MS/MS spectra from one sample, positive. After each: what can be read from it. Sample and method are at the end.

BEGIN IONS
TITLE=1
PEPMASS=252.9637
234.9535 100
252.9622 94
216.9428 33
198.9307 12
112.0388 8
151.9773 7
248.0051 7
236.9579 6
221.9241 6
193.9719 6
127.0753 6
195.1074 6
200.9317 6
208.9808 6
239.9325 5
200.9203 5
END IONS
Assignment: Likely inorganic or metal-containing ion. Retention 173 s.

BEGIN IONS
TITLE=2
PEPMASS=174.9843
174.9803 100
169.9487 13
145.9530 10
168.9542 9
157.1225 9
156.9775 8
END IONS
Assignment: Likely inorganic or metal-containing ion. A better scan would help confirm this. Retention 176 s.

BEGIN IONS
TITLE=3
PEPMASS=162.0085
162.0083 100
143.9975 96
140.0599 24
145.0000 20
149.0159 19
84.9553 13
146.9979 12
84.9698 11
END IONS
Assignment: Likely inorganic or metal-containing ion. A better scan would help confirm this. Retention 177 s.

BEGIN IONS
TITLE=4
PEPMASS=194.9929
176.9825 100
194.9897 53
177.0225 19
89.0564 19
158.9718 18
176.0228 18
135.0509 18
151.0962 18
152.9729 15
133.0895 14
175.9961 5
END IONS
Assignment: Likely inorganic or metal-containing ion. A better scan would help confirm this. Retention 180 s.

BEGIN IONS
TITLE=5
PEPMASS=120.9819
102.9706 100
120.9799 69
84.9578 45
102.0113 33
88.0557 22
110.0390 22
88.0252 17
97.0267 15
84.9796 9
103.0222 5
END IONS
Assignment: Likely inorganic or metal-containing ion. Retention 195 s.

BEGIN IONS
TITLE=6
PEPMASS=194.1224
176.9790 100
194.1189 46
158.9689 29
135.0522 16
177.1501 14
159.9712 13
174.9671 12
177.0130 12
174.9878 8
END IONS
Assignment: Likely inorganic or metal-containing ion. Retention 197 s.

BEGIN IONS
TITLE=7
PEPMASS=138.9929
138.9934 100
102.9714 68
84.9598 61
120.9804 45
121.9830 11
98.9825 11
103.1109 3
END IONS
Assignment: Likely calcium adduct ion: CaCH7O5+. Retention 200 s.

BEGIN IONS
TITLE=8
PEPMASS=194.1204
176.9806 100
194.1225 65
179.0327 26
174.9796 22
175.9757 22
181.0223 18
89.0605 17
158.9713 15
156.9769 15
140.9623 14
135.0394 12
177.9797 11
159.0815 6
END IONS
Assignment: Likely inorganic or metal-containing ion. A better scan would help confirm this. Retention 201 s.

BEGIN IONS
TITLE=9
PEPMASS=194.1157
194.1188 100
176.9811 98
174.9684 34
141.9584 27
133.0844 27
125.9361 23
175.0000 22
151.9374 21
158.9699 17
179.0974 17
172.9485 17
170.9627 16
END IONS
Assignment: Likely inorganic or metal-containing ion. A better scan would help confirm this. Retention 202 s.

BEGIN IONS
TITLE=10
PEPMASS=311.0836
311.0805 100 C12H15N4O4S+ precursor
156.0776 14 C6H10N3O2+ loss of C6H5NO2S
156.0124 6 C6H6NO2S+ loss of C6H9N3O2
245.1058 4 C12H13N4O2+ loss of H2O2S
218.0263 3 C11H8NO2S+ loss of CH7N3O2
108.0470 3 C3H10NOS+
173.0579 2
300.9057 2
230.0794 2
271.9133 2
154.0591 2
276.9065 2
281.9257 1
117.0957 1
161.1132 1
281.8964 1
252.9501 1
301.9059 1
196.9210 1
156.9981 1
293.1562 1
171.0573 1
309.2003 1
283.1749 1
277.2209 1
292.2908 1
309.2485 1
END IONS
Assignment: Tentatively Sulfadimethoxine, COc1cc(NS(=O)(=O)c2ccc(N)cc2)nc(OC)n1 (C12H14N4O4S, [M+H]+). Likely class: Benzene and substituted derivatives. Retention 204 s.
Candidates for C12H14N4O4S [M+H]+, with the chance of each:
  Sulfadimethoxine, COc1cc(NS(=O)(=O)c2ccc(N)cc2)nc(OC)n1, p=0.60
  sulphamoprine, COc1cc(OC)nc(NS(=O)(=O)c2ccc(N)cc2)n1, p=0.13
  Sulfadoxine, COc1ncnc(NS(=O)(=O)c2ccc(N)cc2)c1OC, p=0.12
  not listed, p=0.15

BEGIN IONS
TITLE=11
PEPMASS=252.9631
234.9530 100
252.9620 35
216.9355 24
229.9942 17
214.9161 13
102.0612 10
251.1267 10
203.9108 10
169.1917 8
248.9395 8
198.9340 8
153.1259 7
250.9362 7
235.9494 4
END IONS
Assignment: Likely inorganic or metal-containing ion. Retention 208 s.

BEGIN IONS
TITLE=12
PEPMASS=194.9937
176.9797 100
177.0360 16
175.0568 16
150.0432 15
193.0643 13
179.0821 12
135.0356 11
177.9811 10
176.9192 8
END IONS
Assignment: Likely inorganic or metal-containing ion. A better scan would help confirm this. Retention 210 s.

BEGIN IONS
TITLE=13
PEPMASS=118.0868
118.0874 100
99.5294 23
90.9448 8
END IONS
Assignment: Ion formula probably C5H12NO2+. A better scan would help confirm this. Retention 211 s.

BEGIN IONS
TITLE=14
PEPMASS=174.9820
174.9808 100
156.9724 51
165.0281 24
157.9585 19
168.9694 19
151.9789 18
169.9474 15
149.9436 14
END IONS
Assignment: Likely inorganic or metal-containing ion. A better scan would help confirm this. Retention 213 s.

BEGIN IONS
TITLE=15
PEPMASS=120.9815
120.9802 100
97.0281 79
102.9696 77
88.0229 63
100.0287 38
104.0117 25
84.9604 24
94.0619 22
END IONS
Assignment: Likely inorganic or metal-containing ion. A better scan would help confirm this. Retention 227 s.

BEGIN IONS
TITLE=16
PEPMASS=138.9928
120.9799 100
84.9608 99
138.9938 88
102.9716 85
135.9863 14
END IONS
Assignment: Likely calcium adduct ion: CaCH7O5+. Retention 237 s.

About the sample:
Organism: Homo sapiens
Instrument: maXis
Preparation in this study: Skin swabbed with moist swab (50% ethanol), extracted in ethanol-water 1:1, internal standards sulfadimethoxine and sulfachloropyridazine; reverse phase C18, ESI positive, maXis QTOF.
Method: C18 reverse phase, ESI positive, maXis
Material: facial skin swab
Clinical group: healthy
Extract: ethanol-water 1:1
Study: Shiseido skin samples
